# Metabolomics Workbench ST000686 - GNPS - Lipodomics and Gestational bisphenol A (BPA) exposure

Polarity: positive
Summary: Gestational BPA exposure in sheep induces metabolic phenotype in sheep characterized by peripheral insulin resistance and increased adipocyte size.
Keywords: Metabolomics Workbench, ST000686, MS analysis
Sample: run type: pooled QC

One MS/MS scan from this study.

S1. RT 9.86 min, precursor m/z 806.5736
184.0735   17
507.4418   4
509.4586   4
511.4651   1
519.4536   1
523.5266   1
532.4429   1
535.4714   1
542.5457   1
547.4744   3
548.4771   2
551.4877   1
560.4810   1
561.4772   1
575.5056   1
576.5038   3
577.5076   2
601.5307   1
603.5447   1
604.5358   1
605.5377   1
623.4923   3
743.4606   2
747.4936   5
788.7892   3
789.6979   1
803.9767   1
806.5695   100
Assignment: C46H81NO8P+; most likely C46H80NO8P as [M+H]+. No structure assigned. Likely class: Glycerophospholipids.
Peak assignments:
  184.0735 C5H15NO4P+
  507.4418 C32H59O4+
  509.4586 C32H61O4+
  523.5266 C38H67+
  535.4714 C34H63O4+
  547.4744 C35H63O4+
  548.4771 C31H67NO4P+
  575.5056 C37H67O4+
  601.5307 C36H74O4P+
  747.4936 C43H72O8P+ (loss of C3H9N)
  806.5695 precursor
